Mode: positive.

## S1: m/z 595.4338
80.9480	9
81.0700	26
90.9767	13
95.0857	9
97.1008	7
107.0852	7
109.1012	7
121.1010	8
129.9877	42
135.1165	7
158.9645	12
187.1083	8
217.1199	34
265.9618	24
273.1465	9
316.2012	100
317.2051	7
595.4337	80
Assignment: Fragments with one fitting formula: 135.1165 C10H15+, 121.1010 C9H13+, 109.1012 C8H13+, 107.0852 C8H11+, 97.1008 C7H13+, 95.0857 C7H11+, 81.0700 C6H9+. Eluted at 517 s.

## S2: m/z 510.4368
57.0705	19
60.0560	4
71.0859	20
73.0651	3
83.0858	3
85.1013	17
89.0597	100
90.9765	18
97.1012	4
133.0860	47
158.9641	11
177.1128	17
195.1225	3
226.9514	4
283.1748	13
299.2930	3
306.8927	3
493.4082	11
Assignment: Tentatively CCCCCCCCCCCCCCCOCCOCCOCCOCCOCCOCCO or a related isomer (C27H56O7, [M+NH4]+). Likely class: Organooxygen compounds. Eluted at 487 s.
Fragment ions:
- 493.4082 C27H57O7+
- 283.1748 C12H27O7+
- 85.1013 C6H13+
- 71.0859 C5H11+
- 57.0705 C4H9+
Candidates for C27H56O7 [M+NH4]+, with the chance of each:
- CCCCCCCCCCCCCCCOCCOCCOCCOCCOCCOCCO 0.64
- other 0.36

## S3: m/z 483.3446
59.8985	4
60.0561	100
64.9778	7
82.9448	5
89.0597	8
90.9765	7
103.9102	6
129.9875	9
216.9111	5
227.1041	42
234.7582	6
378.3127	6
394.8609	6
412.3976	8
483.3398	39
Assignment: Best ion formula, uncertain: C29H48NaO4+. Another ion of the same compound would help confirm this. Eluted at 499 s.
Fragment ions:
- 483.3398 C29H48NaO4+ (precursor)
- 227.1041 C13H16NaO2+

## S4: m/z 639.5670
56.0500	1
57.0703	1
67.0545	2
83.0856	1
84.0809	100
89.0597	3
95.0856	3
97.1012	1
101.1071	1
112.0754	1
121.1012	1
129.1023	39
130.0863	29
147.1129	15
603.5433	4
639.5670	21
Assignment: Ion C38H75N2O5+, likely [M+H]+ of C38H74N2O5; structure open. Eluted at 488 s.
Fragment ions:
- 639.5670 C38H75N2O5+ (precursor)
- 603.5433 C38H71N2O3+
- 147.1129 C6H15N2O2+
- 130.0863 C6H12NO2+
- 129.1023 C6H13N2O+
- 84.0809 C5H10N+
Candidates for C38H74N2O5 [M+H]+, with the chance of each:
- CCCCCCCCCCCCCCCC(=O)OC(CCCCCCCCCCCCC)CC(=O)NC(CCCCN)C(=O)O (in silico) 0.06
- NCCCCC(NC(=O)CCCCCCCCCCCCCCCCCCCCCCCCCCCCCCC(=O)O)C(=O)O (in silico) 0.04
- other 0.90

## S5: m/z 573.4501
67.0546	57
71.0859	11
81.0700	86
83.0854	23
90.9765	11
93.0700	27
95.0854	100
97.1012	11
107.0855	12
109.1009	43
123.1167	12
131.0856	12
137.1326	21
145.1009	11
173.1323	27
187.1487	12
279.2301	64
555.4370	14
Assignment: Fragments with one fitting formula: 173.1323 C13H17+, 145.1009 C11H13+, 137.1326 C10H17+, 131.0856 C10H11+, 123.1167 C9H15+, 109.1009 C8H13+, 107.0855 C8H11+, 97.1012 C7H13+, 95.0854 C7H11+, 93.0700 C7H9+, 83.0854 C6H11+, 81.0700 C6H9+, 71.0859 C5H11+, 67.0546 C5H7+. Eluted at 514 s.

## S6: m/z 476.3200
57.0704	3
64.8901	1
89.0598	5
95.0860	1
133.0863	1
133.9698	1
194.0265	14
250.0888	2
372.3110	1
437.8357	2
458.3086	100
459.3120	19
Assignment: Best ion formula, uncertain: C28H46NO3S+. Eluted at 510 s.
Fragment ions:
- 458.3086 C28H44NO2S+
- 194.0265 C9H8NO2S+

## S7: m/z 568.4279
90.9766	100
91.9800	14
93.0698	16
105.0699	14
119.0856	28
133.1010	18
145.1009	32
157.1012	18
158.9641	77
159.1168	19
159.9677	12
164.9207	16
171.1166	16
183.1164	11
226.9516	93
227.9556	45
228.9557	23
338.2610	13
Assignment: Fragments with one fitting formula: 171.1166 C13H15+, 159.1168 C12H15+, 157.1012 C12H13+, 145.1009 C11H13+, 133.1010 C10H13+, 119.0856 C9H11+, 105.0699 C8H9+, 93.0698 C7H9+. Eluted at 542 s.

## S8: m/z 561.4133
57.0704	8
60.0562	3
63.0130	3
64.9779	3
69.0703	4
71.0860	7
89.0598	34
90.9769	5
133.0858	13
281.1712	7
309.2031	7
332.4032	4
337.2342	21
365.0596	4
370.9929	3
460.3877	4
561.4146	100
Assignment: Fragments with one fitting formula: 89.0598 C4H9O2+, 71.0860 C5H11+, 69.0703 C5H9+, 57.0704 C4H9+. Commonly read as 89.0598 (polyethylene glycol unit), though other structures fit. Eluted at 486 s.

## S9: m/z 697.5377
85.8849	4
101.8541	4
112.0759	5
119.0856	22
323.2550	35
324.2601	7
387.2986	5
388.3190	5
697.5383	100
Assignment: Ion C42H74NaO6+, likely [M+Na]+ of C42H74O6; structure open. Likely class: Steroids and steroid derivatives. Another ion of the same compound would help confirm this. Eluted at 563 s.
Fragment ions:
- 697.5383 C42H74NaO6+ (precursor)
- 323.2550 C18H36NaO3+
- 119.0856 C9H11+

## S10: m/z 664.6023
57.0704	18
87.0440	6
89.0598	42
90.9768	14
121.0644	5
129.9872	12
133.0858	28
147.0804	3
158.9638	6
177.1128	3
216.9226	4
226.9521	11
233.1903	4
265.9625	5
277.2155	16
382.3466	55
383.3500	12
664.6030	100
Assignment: Fragments with one fitting formula: 89.0598 C4H9O2+, 87.0440 C4H7O2+, 57.0704 C4H9+. Commonly read as 89.0598 (polyethylene glycol unit), though other structures fit. Eluted at 556 s.

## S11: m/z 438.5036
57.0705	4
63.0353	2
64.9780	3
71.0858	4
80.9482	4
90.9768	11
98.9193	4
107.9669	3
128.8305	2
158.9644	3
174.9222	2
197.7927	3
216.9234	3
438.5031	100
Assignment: Likely inorganic or metal-containing ion. Eluted at 548 s.

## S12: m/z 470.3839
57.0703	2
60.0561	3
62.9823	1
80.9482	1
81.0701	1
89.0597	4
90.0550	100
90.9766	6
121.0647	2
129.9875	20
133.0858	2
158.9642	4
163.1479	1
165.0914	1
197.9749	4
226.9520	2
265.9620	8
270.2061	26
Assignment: Best ion formula, uncertain: C27H52NO5+. Eluted at 504 s.
Fragment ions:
- 270.2061 C15H28NO3+
- 90.0550 C3H8NO2+

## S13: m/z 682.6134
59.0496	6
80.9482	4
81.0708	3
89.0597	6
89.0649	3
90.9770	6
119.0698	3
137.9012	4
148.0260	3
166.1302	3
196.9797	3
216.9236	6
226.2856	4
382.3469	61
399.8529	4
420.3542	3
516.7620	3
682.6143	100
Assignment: Fragments with one fitting formula: 119.0698 C5H11O3+, 89.0597 C4H9O2+, 59.0496 C3H7O+. Tentative formulas, best first: C45H80NO3+ 0.37. Eluted at 492 s.

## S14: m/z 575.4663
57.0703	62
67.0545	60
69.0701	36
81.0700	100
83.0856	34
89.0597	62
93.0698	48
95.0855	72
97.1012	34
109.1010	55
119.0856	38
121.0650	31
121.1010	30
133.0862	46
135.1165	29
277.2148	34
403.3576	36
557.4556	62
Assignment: Best ion formula, uncertain: C36H63O5+. Eluted at 530 s.
Fragment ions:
- 557.4556 C36H61O4+
- 403.3576 C27H47O2+
- 135.1165 C10H15+
- 121.1010 C9H13+
- 121.0650 C8H9O+
- 119.0856 C9H11+
- 109.1010 C8H13+
- 97.1012 C7H13+
- 95.0855 C7H11+
- 93.0698 C7H9+
- 83.0856 C6H11+
- 81.0700 C6H9+
- 69.0701 C5H9+
- 67.0545 C5H7+
- 57.0703 C4H9+

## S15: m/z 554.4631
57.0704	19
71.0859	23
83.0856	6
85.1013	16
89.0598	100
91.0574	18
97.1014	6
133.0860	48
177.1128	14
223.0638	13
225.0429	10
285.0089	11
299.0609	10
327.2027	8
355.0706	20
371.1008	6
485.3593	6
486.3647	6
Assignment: Tentatively CCCCCCCCCCCCCCCOCCOCCOCCOCCOCCOCCOCCO or a related isomer (C29H60O8, [M+NH4]+). Likely class: Organooxygen compounds. Eluted at 485 s.
Fragment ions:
- 327.2027 C14H31O8+
- 97.1014 C7H13+
- 85.1013 C6H13+
- 83.0856 C6H11+
- 71.0859 C5H11+
- 57.0704 C4H9+
Candidates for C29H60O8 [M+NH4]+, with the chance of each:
- CCCCCCCCCCCCCCCOCCOCCOCCOCCOCCOCCOCCO 0.61
- other 0.39

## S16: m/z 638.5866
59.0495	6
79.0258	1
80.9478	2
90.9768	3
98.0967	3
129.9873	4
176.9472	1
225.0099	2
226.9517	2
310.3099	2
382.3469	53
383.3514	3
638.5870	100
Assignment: Best ion formula, uncertain: C43H76NO2+. Eluted at 554 s.
Fragment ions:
- 638.5870 C43H76NO2+ (precursor)
- 382.3469 C27H44N+
- 310.3099 C20H40NO+
- 98.0967 C6H12N+
- 59.0495 C3H7O+

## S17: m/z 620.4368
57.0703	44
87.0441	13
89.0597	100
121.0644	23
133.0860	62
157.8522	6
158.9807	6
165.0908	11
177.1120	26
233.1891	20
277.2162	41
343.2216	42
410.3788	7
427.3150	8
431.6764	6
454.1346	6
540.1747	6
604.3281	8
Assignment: Tentatively CCCCCCCCc1ccc(OCCOCCOCCOCCOCCOCCOCCOCCOCCO)cc1 or a related isomer (C32H58O10, [M+NH4]+). Eluted at 562 s.
Fragment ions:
- 410.3788 C29H48N+
- 277.2162 C18H29O2+
- 233.1891 C16H25O+
- 177.1120 C8H17O4+
- 165.0908 C10H13O2+
- 133.0860 C6H13O3+
- 121.0644 C8H9O+
- 89.0597 C4H9O2+
- 87.0441 C4H7O2+
- 57.0703 C4H9+
Candidates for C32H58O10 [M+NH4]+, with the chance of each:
- Igepal CA, CC(C)(C)CC(C)(C)c1ccc(OCCOCCOCCOCCOCCOCCOCCOCCOCCO)cc1 0.30
- CCCCCCCCc1ccc(OCCOCCOCCOCCOCCOCCOCCOCCOCCO)cc1 0.28
- other 0.42

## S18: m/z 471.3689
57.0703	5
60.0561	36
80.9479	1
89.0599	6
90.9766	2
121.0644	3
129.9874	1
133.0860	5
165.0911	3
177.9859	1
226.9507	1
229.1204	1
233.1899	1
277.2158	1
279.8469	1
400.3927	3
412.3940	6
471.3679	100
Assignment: Fragments with one fitting formula: 133.0860 C6H13O3+, 89.0599 C4H9O2+, 57.0703 C4H9+. Commonly read as 133.0860 (polyethylene glycol unit), 89.0599 (polyethylene glycol unit), though other structures fit. Eluted at 488 s.

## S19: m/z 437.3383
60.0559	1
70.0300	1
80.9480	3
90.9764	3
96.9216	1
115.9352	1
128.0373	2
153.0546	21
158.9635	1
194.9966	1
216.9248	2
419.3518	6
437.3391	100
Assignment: Ion formula C28H46NaO2+; adduct and structure open. Another ion of the same compound would help confirm this. Eluted at 519 s.

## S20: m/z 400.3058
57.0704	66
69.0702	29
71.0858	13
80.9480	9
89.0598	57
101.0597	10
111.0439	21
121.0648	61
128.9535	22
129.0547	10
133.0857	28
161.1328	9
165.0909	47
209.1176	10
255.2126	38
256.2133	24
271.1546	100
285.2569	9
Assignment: Tentatively Triton X-45(n=4), CC(C)(C)CC(C)(C)c1ccc(OCCOCCOCCOCCO)cc1 or a related isomer (C22H38O5, [M+NH4]+). Likely class: Benzene and substituted derivatives. Eluted at 504 s.
Fragment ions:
- 285.2569 C21H33+
- 271.1546 C14H23O5+
- 209.1176 C12H17O3+
- 165.0909 C10H13O2+
- 161.1328 C12H17+
- 129.0547 C6H9O3+
- 121.0648 C8H9O+
- 111.0439 C6H7O2+
- 101.0597 C5H9O2+
- 71.0858 C5H11+
- 69.0702 C5H9+
- 57.0704 C4H9+
Candidates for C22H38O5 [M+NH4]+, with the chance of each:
- Triton X-45(n=4), CC(C)(C)CC(C)(C)c1ccc(OCCOCCOCCOCCO)cc1 0.43
- other 0.57

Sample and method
Species: Homo sapiens
Mass spectrometer: Q Exactive
Preparation in this study: Fecal samples (200 mg in 1 ml) extracted and analysed by C18 reversed-phase UHPLC on a Thermo Q Exactive in positive mode.
Treatment: stored in buffer
Material: stool
Method: C18 RP UHPLC positive, Q Exactive
Data set: Neurogerm Core buffer-stored samples.
Repository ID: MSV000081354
